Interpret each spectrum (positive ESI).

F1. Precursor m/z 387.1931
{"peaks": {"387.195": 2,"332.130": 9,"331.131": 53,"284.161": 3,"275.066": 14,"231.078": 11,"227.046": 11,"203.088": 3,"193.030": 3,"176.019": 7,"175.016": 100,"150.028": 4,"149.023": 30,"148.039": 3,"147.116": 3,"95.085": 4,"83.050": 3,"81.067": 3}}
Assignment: Best ion formula, uncertain: C19H32O6P+. (p = 0.66). It comes off at 5.8 min.
Assigned peaks: 149.023 = C8H5O3+; 175.016 = C6H8O4P+; 227.046 = C10H12O4P+; 231.078 = C10H16O4P+; 331.131 = C15H24O6P+ (loss of C4H8); 387.195 = C19H32O6P+ (precursor)
Chance of each structure for C19H31O6P [M+H]+: CC(C)(C)c1ccc(OP2(=O)OCC(CO)(CO)CO2)c(C(C)(C)C)c1 (in silico) (0.18); other (0.82)

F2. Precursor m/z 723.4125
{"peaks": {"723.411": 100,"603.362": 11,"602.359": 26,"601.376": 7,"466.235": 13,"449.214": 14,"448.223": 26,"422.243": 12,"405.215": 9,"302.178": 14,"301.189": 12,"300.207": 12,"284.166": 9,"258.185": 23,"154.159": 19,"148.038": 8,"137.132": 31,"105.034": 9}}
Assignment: Ion C43H55N4O6+, likely [M+H]+ of C43H54N4O6; structure open. (p = 0.80). It comes off at 6.1 min.
Assigned peaks: 105.034 = C7H5O+; 137.132 = C10H17+; 148.038 = C6H4N4O+•; 154.159 = C10H20N+; 258.185 = C17H24NO+; 300.207 = C18H26N3O+; 301.189 = C18H25N2O2+; 302.178 = C21H22N2+•; 405.215 = C25H29N2O3+; 422.243 = C25H32N3O3+; 601.376 = C41H49N2O2+; 723.411 = C43H55N4O6+ (precursor)

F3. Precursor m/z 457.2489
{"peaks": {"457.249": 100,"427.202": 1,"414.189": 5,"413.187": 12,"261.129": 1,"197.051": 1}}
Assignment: Ion formula C29H33N2O3+; adduct and structure open. A better scan would help confirm this. It comes off at 6.2 min.

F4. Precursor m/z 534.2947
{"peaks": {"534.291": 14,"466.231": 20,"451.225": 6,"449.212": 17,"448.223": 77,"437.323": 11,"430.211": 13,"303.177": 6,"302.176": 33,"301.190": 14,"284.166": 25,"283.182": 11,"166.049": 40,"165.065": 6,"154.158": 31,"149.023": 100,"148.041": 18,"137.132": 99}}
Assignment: Neutral losses: C5H8 to 466.231. Low-mass fragments fit 137.132 C10H17+. It comes off at 6.3 min.

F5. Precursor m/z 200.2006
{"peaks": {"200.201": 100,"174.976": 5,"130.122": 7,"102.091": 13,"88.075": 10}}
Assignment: Tentatively 3-methylbutan-1-amine heptanoyl chloride, CCCCCCC(=O)NCCC(C)C or a related isomer (C12H25NO, [M+H]+). (p = 0.52). It comes off at 6.4 min.
Assigned peaks: 88.075 = C4H10NO+; 102.091 = C5H12NO+ (loss of C7H14); 130.122 = C7H16NO+ (loss of C5H10); 200.201 = C12H26NO+ (precursor)
Chance of each structure for C12H25NO [M+H]+: Dodecanamide, CCCCCCCCCCCC(N)=O (0.30); 3-methylbutan-1-amine heptanoyl chloride, CCCCCCC(=O)NCCC(C)C (0.09); N-(5-methylhexyl)pentanamide, CCCCC(=O)NCCCCC(C)C (0.07); amylamine-C7:0, CCCCCCC(=O)NCCCCC (0.06); N-decylacetamide, CCCCCCCCCCNC(C)=O (0.04); other (0.44)

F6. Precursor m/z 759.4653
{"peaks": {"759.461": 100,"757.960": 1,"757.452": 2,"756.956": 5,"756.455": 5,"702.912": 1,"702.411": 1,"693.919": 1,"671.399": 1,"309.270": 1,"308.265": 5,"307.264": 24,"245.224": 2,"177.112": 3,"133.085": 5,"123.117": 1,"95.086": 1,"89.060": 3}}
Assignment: Low-mass fragments fit 123.117 C9H15+, 89.060 C4H9O2+. It comes off at 6.6 min.

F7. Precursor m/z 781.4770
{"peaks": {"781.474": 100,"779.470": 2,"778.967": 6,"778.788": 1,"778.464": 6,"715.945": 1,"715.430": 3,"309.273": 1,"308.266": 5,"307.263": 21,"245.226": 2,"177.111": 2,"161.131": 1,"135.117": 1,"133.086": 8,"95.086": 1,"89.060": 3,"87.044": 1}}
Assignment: Best ion formula, uncertain: C42H69O13+. A better scan would help confirm this. (p = 0.73). It comes off at 6.6 min.
Assigned peaks: 87.044 = C4H7O2+; 89.060 = C4H9O2+; 95.086 = C7H11+; 133.086 = C6H13O3+; 135.117 = C10H15+; 177.111 = C8H17O4+; 245.226 = C18H29+; 307.263 = C20H35O2+; 781.474 = C42H69O13+ (precursor)
Chance of each structure for C42H68O13 [M+H]+: Saikosaponin A, CC1OC(OC2CCC3(C)C(CCC4(C)C3C=CC35OCC6(CCC(C)(C)CC63)C(O)CC45C)C2(C)CO)C(O)C(OC2OC(CO)C(O)C(O)C2O)C1O (0.30); other (0.70)

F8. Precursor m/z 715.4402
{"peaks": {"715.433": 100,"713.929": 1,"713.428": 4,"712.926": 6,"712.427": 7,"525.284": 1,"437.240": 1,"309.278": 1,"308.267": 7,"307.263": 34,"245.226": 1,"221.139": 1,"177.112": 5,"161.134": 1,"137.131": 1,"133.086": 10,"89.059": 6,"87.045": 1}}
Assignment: Low-mass fragments fit 133.086 C6H13O3+, 89.059 C4H9O2+. Commonly read as 133.086 (polyethylene glycol unit), 89.059 (polyethylene glycol unit), though other structures fit. It comes off at 6.6 min.

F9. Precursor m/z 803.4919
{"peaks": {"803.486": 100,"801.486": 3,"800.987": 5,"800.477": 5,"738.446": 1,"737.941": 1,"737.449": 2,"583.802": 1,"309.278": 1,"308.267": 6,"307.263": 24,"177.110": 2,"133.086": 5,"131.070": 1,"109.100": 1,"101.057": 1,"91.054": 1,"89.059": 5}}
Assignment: Low-mass fragments fit 133.086 C6H13O3+, 131.070 C6H11O3+, 89.059 C4H9O2+. Commonly read as 133.086 (polyethylene glycol unit), 89.059 (polyethylene glycol unit), though other structures fit. It comes off at 6.6 min.

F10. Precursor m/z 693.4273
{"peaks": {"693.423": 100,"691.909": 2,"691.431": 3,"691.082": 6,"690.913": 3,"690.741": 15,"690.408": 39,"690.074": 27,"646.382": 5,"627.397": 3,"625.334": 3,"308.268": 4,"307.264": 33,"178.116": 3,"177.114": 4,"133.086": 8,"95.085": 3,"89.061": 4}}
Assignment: Low-mass fragments fit 133.086 C6H13O3+, 95.085 C7H11+. Commonly read as 133.086 (polyethylene glycol unit), though other structures fit. It comes off at 6.6 min.

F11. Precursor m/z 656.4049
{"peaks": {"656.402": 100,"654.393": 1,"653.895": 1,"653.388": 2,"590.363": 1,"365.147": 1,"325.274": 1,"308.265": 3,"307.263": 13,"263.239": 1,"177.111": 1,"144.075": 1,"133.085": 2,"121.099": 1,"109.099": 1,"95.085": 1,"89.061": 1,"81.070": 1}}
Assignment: Low-mass fragments fit 95.085 C7H11+, 81.070 C6H9+. It comes off at 6.8 min.

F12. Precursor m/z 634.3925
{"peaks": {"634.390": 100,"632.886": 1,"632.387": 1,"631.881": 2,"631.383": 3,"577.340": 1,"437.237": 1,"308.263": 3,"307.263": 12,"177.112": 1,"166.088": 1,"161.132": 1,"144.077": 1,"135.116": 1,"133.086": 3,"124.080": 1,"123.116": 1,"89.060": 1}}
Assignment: Low-mass fragments fit 161.132 C12H17+, 144.077 C5H10N3O2+, 133.086 C6H13O3+, 123.116 C9H15+, 89.060 C4H9O2+. Commonly read as 133.086 (polyethylene glycol unit), though other structures fit. It comes off at 6.8 min.

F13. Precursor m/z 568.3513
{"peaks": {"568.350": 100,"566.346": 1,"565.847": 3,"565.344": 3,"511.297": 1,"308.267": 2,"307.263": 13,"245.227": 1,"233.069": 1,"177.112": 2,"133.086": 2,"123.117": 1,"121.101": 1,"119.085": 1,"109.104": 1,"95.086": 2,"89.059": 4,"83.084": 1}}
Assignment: Low-mass fragments fit 133.086 C6H13O3+, 123.117 C9H15+, 121.101 C9H13+, 119.085 C9H11+, 95.086 C7H11+, 89.059 C4H9O2+. Commonly read as 133.086 (polyethylene glycol unit), 89.059 (polyethylene glycol unit), though other structures fit. It comes off at 6.8 min.

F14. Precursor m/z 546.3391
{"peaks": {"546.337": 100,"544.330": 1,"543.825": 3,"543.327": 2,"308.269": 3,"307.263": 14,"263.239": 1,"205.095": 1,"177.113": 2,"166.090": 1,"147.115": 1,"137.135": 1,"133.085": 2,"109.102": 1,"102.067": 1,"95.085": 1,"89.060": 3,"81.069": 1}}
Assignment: Low-mass fragments fit 133.085 C6H13O3+, 95.085 C7H11+, 81.069 C6H9+. Commonly read as 133.085 (polyethylene glycol unit), though other structures fit. It comes off at 6.8 min.

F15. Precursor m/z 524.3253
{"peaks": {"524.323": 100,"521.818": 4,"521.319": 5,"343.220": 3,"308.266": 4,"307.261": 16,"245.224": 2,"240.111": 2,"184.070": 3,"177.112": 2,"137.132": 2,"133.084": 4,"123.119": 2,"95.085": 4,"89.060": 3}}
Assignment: Low-mass fragments fit 137.132 C10H17+, 95.085 C7H11+. It comes off at 6.8 min.

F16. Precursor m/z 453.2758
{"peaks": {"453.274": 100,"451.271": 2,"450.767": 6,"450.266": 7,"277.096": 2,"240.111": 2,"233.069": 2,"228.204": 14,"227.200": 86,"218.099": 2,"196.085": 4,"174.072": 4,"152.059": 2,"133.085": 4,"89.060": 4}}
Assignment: [M+H]+ of C27H36N2O4; best candidate, uncertain: Repaglinide, CCOc1cc(CC(=O)NC(CC(C)C)c2ccccc2N2CCCCC2)ccc1C(=O)O. A better scan would help confirm this. (p = 0.50). It comes off at 7.0 min.
Assigned peaks: 227.200 = C14H27O2+
Chance of each structure for C27H36N2O4 [M+H]+: Repaglinide, CCOc1cc(CC(=O)NC(CC(C)C)c2ccccc2N2CCCCC2)ccc1C(=O)O (0.50); other (0.50)

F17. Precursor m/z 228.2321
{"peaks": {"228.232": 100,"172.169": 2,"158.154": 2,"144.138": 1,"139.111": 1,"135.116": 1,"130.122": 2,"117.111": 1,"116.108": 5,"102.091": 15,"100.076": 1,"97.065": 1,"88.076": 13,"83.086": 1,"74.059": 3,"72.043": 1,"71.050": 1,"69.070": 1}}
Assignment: [M+H]+ of C14H29NO; probably Tetradecanamide, CCCCCCCCCCCCCC(N)=O or a near isomer. (p = 0.87). It comes off at 7.2 min.
Assigned peaks: 69.070 = C5H9+; 71.050 = C4H7O+; 72.043 = C3H6NO+; 74.059 = C3H8NO+; 83.086 = C6H11+; 88.076 = C4H10NO+; 97.065 = C6H9O+; 100.076 = C5H10NO+; 102.091 = C5H12NO+; 116.108 = C6H14NO+; 130.122 = C7H16NO+ (loss of C7H14); 144.138 = C8H18NO+ (loss of C6H12); 158.154 = C9H20NO+ (loss of C5H10); 172.169 = C10H22NO+ (loss of C4H8); 228.232 = C14H30NO+ (precursor)
Chance of each structure for C14H29NO [M+H]+: Tetradecanamide, CCCCCCCCCCCCCC(N)=O (0.87); other (0.13)

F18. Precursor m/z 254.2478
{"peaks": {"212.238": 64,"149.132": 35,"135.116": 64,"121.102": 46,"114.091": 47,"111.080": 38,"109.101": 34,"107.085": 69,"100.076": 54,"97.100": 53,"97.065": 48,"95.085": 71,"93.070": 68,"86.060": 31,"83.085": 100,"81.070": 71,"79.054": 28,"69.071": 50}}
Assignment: Ion C16H32NO+, likely [M+H]+ of C16H31NO; structure open. (p = 0.75). It comes off at 7.4 min.
Assigned peaks: 79.054 = C6H7+; 81.070 = C6H9+; 83.085 = C6H11+; 86.060 = C4H8NO+; 93.070 = C7H9+; 95.085 = C7H11+; 97.065 = C6H9O+; 97.100 = C7H13+; 100.076 = C5H10NO+; 107.085 = C8H11+; 109.101 = C8H13+; 111.080 = C7H11O+; 114.091 = C6H12NO+; 121.102 = C9H13+; 135.116 = C10H15+; 212.238 = C14H30N+ (loss of C2H2O)

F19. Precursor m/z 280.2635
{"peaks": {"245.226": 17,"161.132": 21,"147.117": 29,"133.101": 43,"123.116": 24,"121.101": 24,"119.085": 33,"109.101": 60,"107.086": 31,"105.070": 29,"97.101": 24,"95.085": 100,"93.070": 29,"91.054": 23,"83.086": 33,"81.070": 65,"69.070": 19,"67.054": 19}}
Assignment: A weak lead: FA 18:2 amide, C18H33NO, [M+H]+. (p = 0.56). It comes off at 7.6 min.
Assigned peaks: 67.054 = C5H7+; 69.070 = C5H9+; 81.070 = C6H9+; 83.086 = C6H11+; 91.054 = C7H7+; 93.070 = C7H9+; 95.085 = C7H11+; 97.101 = C7H13+; 105.070 = C8H9+; 107.086 = C8H11+; 109.101 = C8H13+; 119.085 = C9H11+; 121.101 = C9H13+; 123.116 = C9H15+; 133.101 = C10H13+; 147.117 = C11H15+; 245.226 = C18H29+ (loss of H2O + NH3)

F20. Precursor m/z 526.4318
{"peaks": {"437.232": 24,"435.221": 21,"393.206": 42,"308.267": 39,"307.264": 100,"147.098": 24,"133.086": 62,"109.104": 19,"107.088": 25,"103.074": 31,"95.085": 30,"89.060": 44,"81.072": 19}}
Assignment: Low-mass fragments fit 133.086 C6H13O3+, 95.085 C7H11+, 89.060 C4H9O2+. Commonly read as 133.086 (polyethylene glycol unit), 89.060 (polyethylene glycol unit), though other structures fit. It comes off at 8.0 min.

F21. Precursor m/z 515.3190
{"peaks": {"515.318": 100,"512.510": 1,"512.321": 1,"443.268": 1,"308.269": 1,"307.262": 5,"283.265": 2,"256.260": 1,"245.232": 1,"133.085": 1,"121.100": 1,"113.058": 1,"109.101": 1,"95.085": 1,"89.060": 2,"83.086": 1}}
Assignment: Low-mass fragments fit 109.101 C8H13+, 95.085 C7H11+, 89.060 C4H9O2+, 83.086 C6H11+. Commonly read as 89.060 (polyethylene glycol unit), though other structures fit. It comes off at 8.0 min.

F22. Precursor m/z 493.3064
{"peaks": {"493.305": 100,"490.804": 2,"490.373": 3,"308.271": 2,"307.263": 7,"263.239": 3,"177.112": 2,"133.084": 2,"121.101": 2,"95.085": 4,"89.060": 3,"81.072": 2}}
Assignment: Best ion formula, uncertain: C30H41N2O4+. A better scan would help confirm this. (p = 0.70). It comes off at 8.0 min.
Assigned peaks: 95.085 = C7H11+; 121.101 = C9H13+; 307.263 = C20H35O2+; 493.305 = C30H41N2O4+ (precursor)

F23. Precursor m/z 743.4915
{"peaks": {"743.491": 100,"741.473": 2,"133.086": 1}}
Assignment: Best ion formula, uncertain: C38H72NaO12+. Another ion of the same compound would help confirm this. It comes off at 8.1 min.

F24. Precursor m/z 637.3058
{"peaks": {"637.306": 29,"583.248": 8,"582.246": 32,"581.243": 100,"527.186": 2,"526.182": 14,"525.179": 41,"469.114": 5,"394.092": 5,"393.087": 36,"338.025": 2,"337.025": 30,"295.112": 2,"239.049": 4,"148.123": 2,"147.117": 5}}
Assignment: Best ion formula, uncertain: C33H51O8P2+. (p = 0.58). It comes off at 8.3 min.
Assigned peaks: 147.117 = C11H15+; 337.025 = C18H10O5P+; 525.179 = C25H35O8P2+; 581.243 = C29H43O8P2+ (loss of C4H8); 637.306 = C33H51O8P2+ (precursor)
Chance of each structure for C33H50O8P2 [M+H]+: CC(C)(C)c1ccc(OP2(=O)OCC3(CO2)COP(=O)(Oc2ccc(C(C)(C)C)cc2C(C)(C)C)OC3)c(C(C)(C)C)c1 (0.47); other (0.53)

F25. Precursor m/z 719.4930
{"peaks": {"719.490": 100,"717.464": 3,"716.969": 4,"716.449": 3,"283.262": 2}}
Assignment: Best ion formula, uncertain: C36H72NaO12+. Another ion of the same compound would help confirm this. It comes off at 8.4 min.

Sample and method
Source given for the study: Marine Sediment
Instrument: impact
Method: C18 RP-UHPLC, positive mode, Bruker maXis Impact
Extract: 50% methanol
Material: marine reef sediment
Dataset: SEED Sediment Samples Dec 2018
MassIVE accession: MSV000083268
